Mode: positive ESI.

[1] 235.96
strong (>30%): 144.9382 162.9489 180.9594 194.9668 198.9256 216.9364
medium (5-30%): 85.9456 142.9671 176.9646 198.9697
Reads as inorganic or metal-containing ion. (p = 0.65). RT = 0.7 min

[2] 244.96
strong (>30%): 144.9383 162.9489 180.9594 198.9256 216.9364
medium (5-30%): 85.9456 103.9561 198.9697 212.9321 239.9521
Reads as inorganic or metal-containing ion. (p = 0.65). RT = 0.7 min

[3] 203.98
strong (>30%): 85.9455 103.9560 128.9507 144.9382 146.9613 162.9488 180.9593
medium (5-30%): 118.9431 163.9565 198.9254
Reads as inorganic or metal-containing ion. (p = 0.65). RT = 0.7 min

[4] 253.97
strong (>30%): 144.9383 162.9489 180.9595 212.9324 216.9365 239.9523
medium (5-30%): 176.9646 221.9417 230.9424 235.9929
Reads as inorganic or metal-containing ion. (p = 0.65). RT = 0.7 min

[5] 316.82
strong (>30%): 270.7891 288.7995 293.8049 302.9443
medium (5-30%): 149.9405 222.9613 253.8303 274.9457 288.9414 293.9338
Reads as inorganic or metal-containing ion. (p = 0.65). RT = 0.7 min

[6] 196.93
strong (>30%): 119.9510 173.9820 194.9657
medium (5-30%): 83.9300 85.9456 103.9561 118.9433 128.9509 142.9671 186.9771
Reads as inorganic or metal-containing ion. (p = 0.65). RT = 0.7 min

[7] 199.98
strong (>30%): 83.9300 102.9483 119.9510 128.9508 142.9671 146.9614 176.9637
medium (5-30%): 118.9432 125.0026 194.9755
Reads as inorganic or metal-containing ion. (p = 0.80). RT = 0.8 min

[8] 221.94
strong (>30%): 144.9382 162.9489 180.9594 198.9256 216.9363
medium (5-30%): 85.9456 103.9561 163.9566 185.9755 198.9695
Reads as inorganic or metal-containing ion. (p = 0.65). RT = 0.8 min

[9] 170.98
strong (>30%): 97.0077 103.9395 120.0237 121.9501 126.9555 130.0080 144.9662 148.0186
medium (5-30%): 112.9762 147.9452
Reads as inorganic or metal-containing ion. (p = 0.65). RT = 0.8 min

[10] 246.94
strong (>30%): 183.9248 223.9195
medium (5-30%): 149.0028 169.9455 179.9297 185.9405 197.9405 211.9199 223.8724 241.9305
Reads as inorganic or metal-containing ion. (p = 0.65). RT = 1.1 min

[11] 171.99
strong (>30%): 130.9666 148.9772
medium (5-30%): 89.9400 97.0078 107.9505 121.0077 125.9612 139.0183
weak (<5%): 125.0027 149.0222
Reads as inorganic or metal-containing ion. (p = 0.80). RT = 1.6 min

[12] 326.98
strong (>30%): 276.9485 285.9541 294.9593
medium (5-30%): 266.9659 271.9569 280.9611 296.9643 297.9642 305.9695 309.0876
Reads as inorganic or metal-containing ion. (p = 0.65). RT = 1.8 min

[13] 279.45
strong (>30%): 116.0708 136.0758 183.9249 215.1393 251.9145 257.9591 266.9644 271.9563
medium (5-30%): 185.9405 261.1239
Unknown. RT = 2.0 min

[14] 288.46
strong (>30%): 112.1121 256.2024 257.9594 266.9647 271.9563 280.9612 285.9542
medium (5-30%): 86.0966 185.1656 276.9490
Fragments with one fitting formula: 86.0966 C5H12N+. Possible markers: 86.0966 (leucine or isoleucine immonium). RT = 2.1 min

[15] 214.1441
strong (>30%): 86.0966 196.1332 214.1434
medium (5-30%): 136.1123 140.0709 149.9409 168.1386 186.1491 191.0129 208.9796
Fragments with one fitting formula: 168.1386 C10H18NO+, 140.0709 C7H10NO2+, 136.1123 C9H14N+, 86.0966 C5H12N+. Possible markers: 86.0966 (leucine or isoleucine immonium). RT = 2.3 min

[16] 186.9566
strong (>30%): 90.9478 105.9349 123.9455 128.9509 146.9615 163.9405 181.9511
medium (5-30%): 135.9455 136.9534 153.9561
Reads as inorganic or metal-containing ion. (p = 0.80). RT = 3.1 min

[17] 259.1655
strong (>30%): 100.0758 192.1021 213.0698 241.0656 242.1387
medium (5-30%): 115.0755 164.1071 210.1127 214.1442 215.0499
Fragments with one fitting formula: 115.0755 C6H11O2+, 100.0758 C5H10NO+. RT = 3.4 min

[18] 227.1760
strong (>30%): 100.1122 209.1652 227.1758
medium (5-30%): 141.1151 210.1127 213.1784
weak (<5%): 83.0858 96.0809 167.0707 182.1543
Fragments with one fitting formula: 100.1122 C6H14N+. RT = 3.5 min

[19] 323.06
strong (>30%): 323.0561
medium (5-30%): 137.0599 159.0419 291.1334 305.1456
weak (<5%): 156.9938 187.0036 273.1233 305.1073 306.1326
Not annotated. RT = 3.7 min

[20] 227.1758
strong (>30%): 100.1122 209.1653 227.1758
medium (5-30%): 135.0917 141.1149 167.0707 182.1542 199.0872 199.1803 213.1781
Fragments with one fitting formula: 100.1122 C6H14N+. RT = 3.9 min

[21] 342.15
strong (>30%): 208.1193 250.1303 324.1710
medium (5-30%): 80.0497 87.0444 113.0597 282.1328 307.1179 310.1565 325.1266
Fragments with one fitting formula: 113.0597 C6H9O2+, 87.0444 C4H7O2+, 80.0497 C5H6N+. RT = 4.0 min

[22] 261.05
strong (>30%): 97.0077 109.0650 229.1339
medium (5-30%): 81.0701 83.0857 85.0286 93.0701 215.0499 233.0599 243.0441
Fragments with one fitting formula: 109.0650 C7H9O+, 85.0286 C4H5O2+, 81.0701 C6H9+. RT = 4.5 min

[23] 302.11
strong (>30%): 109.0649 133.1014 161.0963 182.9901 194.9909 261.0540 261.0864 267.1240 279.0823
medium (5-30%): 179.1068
Fragments with one fitting formula: 109.0649 C7H9O+. RT = 4.6 min

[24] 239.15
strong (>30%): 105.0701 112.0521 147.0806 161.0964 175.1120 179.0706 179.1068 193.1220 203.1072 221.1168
Unassigned. RT = 4.7 min

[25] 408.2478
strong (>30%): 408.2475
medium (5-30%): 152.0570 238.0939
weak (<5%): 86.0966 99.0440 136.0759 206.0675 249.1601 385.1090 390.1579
Fragments with one fitting formula: 136.0759 C8H10NO+, 99.0440 C5H7O2+, 86.0966 C5H12N+. Possible markers: 136.0759 (tyrosine immonium), 86.0966 (leucine or isoleucine immonium). RT = 4.8 min

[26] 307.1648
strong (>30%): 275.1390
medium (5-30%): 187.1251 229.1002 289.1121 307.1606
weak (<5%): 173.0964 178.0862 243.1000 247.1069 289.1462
No confident match or formula. RT = 4.8 min

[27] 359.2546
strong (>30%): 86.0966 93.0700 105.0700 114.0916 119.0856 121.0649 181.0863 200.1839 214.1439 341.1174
Fragments with one fitting formula: 121.0649 C8H9O+, 119.0856 C9H11+, 114.0916 C6H12NO+, 105.0700 C8H9+, 93.0700 C7H9+, 86.0966 C5H12N+. Possible markers: 86.0966 (leucine or isoleucine immonium). RT = 5.0 min

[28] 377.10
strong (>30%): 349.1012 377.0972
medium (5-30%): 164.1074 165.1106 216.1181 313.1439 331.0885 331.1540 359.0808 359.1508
Fragments with one fitting formula: 164.1074 C10H14NO+. RT = 5.3 min

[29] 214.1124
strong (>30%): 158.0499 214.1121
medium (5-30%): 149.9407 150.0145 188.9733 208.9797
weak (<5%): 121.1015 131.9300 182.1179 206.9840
Unknown. RT = 5.6 min

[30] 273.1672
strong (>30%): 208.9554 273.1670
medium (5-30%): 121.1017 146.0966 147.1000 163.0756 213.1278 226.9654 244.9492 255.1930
Fragments with one fitting formula: 146.0966 C10H12N+, 121.1017 C9H13+. RT = 5.7 min

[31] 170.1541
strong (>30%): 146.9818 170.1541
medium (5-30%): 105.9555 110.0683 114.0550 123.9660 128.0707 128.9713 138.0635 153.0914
No confident match or formula. RT = 5.7 min

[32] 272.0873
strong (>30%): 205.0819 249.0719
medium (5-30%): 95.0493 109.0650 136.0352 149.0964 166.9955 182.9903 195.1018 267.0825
Not annotated. RT = 5.8 min

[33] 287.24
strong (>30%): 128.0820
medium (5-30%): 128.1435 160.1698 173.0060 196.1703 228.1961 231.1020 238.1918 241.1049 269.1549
Fragments with one fitting formula: 160.1698 C9H22NO+. RT = 5.9 min

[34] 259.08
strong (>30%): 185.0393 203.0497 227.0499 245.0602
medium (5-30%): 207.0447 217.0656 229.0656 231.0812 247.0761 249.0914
Unknown. RT = 6.0 min

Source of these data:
Species named by the depositors: Pseudonitzschia
MS platform: Q-Exactive
This injection: material: coastal seawater dissolved organic matter; setting: coastal seawater site; extract: unfiltered
Title: Pseudonitzschia Metabolomes
